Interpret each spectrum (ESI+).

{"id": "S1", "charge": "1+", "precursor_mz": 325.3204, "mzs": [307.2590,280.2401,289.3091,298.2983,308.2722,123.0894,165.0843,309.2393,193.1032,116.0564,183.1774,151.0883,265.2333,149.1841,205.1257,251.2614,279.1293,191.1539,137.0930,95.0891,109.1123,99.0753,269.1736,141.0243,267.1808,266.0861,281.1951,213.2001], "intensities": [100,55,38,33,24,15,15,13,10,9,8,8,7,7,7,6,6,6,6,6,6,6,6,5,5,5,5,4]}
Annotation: Tentative composition C20H41N2O+. This scan alone may not settle the call. Some main peaks are unassigned, so the spectrum may be mixed. Observed at 1325 s.

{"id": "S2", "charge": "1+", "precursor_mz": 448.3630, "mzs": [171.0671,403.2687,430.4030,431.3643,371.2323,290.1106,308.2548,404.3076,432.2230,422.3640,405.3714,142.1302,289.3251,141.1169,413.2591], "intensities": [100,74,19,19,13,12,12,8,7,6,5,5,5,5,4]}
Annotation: Tentative composition C24H50NO6+. This scan alone may not settle the call. Observed at 1312 s.

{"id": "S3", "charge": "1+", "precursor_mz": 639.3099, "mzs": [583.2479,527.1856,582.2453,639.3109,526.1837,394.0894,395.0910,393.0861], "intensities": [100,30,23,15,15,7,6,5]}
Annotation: Precursor loses C4H8 to 583.2479. Ranked ion formulas (unconfirmed): C31H47N2O12+ (score 0.10, explains 67%). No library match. Observed at 1366 s.

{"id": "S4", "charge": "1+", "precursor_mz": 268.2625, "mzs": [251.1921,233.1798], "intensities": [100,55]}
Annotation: The ion is C17H34NO+. This scan alone may not settle the call. Some main peaks are unassigned, so the spectrum may be mixed. Observed at 1374 s.

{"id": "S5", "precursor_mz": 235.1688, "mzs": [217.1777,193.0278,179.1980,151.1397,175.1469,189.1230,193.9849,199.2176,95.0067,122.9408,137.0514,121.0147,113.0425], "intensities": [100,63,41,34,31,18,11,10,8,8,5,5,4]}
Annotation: Precursor loses C2H4O2 to 175.1469. Tentative composition C15H23O2+. Some main peaks are unassigned, so the spectrum may be mixed. Observed at 1321 s.

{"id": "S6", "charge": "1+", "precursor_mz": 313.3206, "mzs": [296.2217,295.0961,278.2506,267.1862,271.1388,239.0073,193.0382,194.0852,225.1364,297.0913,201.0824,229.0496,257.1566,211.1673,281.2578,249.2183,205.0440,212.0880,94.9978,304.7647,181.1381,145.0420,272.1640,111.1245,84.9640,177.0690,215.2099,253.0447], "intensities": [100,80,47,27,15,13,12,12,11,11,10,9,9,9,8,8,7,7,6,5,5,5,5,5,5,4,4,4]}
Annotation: The ion is C19H41N2O+. This scan alone may not settle the call. Some main peaks are unassigned, so the spectrum may be mixed. Observed at 1340 s.

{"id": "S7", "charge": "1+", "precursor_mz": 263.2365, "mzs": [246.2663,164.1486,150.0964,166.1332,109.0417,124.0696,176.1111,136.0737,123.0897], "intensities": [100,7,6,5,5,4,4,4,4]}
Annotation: The ion is C18H31O+. This scan alone may not settle the call. Some main peaks are unassigned, so the spectrum may be mixed. Observed at 1337 s.

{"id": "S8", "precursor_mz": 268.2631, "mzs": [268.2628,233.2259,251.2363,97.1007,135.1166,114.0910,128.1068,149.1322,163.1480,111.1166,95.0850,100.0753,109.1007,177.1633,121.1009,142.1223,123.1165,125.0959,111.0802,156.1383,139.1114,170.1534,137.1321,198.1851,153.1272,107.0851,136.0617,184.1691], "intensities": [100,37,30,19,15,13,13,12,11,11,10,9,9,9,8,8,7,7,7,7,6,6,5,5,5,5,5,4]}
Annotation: Precursor loses NH3 to 251.2363, H2O + NH3 to 233.2259. Likely the lipid FA 17:1 amide (C17H33NO, [M+H]+). Observed at 1313 s.

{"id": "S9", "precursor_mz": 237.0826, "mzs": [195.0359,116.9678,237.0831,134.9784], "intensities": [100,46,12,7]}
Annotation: Reads as calcium adduct ion (CaC8H21O3S+). Observed at 1345 s.

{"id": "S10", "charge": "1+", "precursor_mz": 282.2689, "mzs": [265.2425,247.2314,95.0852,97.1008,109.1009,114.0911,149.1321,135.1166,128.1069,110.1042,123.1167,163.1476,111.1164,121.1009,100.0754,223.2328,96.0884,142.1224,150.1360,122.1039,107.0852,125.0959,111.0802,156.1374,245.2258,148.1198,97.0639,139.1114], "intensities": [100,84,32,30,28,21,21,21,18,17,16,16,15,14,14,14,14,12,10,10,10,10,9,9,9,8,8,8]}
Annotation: Precursor loses NH3 to 265.2425, H2O + NH3 to 247.2314. No confident formula. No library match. Observed at 1330 s.

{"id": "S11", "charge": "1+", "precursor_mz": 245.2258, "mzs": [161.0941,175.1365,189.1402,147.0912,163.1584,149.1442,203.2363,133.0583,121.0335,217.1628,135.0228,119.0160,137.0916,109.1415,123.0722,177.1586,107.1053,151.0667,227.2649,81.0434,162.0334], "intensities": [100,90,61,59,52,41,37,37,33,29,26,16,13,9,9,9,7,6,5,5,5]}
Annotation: The ion is C18H29+. This scan alone may not settle the call. Some main peaks are unassigned, so the spectrum may be mixed. Observed at 1365 s.

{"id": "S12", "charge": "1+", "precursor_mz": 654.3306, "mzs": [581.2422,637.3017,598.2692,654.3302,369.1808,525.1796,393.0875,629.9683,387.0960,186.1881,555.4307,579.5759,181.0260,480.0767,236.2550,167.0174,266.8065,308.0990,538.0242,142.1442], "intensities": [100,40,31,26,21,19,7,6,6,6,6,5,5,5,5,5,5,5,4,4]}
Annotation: Precursor loses C4H8 to 598.2692. Peaks explained: 637.3017 C33H51O8P2+, 598.2692 C29H46NO8P2+, 581.2422 C29H43O8P2+. Tentative composition C33H54NO8P2+. Observed at 1361 s.

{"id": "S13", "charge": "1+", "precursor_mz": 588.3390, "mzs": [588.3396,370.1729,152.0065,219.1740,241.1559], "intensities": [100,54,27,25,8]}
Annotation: [M+Na]+ of C33H47N3O5, probably CC(C)(C)c1cc(Cn2c(=O)[nH]c(=O)n(Cc3cc(C(C)(C)C)c(O)c(C(C)(C)C)c3)c2=O)cc(C(C)(C)C)c1O. Observed at 1357 s.
Candidates for C33H47N3O5 [M+Na]+, with the chance of each: CC(C)(C)c1cc(Cn2c(=O)[nH]c(=O)n(Cc3cc(C(C)(C)C)c(O)c(C(C)(C)C)c3)c2=O)cc(C(C)(C)C)c1O: 75% | other: 25%

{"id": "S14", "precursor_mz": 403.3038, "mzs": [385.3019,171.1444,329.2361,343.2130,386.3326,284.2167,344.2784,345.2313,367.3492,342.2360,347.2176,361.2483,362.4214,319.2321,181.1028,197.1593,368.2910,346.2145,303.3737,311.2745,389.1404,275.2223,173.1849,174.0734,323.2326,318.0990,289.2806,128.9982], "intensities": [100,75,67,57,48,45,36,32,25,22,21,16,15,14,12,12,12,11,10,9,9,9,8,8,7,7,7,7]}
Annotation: Tentative composition C22H43O6+. This scan alone may not settle the call. Some main peaks are unassigned, so the spectrum may be mixed. Observed at 1316 s.

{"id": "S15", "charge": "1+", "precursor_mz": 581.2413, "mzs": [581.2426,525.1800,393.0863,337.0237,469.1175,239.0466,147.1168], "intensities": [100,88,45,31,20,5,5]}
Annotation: Precursor loses C4H8 to 525.1800. Low-mass fragments fit 147.1168 C11H15+. No confident formula. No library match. Observed at 1368 s.

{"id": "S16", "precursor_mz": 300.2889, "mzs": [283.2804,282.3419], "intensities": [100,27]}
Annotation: The ion is C18H38NO2+. Some main peaks are unassigned, so the spectrum may be mixed. Observed at 1354 s.

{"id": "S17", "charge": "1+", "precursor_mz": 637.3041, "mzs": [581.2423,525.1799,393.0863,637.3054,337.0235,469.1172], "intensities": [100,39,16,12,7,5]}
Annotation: Precursor loses C4H8 to 581.2423. Tentative composition C33H51O8P2+. Another ion of the same compound would help confirm this. Observed at 1360 s.

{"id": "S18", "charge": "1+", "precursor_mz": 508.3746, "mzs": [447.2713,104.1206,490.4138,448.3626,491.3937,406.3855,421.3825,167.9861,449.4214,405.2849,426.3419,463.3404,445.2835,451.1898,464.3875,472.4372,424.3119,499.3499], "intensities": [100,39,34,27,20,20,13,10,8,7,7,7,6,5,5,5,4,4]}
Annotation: Tentative composition C26H55NO6P+. Observed at 1329 s.

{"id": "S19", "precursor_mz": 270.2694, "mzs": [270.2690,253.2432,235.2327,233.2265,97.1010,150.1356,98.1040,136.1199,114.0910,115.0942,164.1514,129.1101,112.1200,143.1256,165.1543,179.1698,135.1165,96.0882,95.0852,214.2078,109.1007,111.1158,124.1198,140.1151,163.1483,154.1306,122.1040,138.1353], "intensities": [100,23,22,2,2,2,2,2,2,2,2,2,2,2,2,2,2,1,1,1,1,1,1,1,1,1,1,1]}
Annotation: Precursor loses NH3 to 253.2432, H2O + NH3 to 235.2327. No confident formula. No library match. Observed at 1340 s.

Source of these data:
Organism or sample type: Homo sapiens
Acquired on: LTQ Orbitrap Velos
Preparation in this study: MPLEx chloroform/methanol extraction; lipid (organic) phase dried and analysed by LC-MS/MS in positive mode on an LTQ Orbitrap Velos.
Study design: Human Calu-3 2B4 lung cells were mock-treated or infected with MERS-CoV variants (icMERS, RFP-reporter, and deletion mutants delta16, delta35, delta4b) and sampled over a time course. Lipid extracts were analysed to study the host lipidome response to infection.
Treatment: MERS-CoV delta35 mutant infection
Material: Calu-3 2B4 cells
Time: 3 hours
Method: lipidomics, positive mode
Dataset: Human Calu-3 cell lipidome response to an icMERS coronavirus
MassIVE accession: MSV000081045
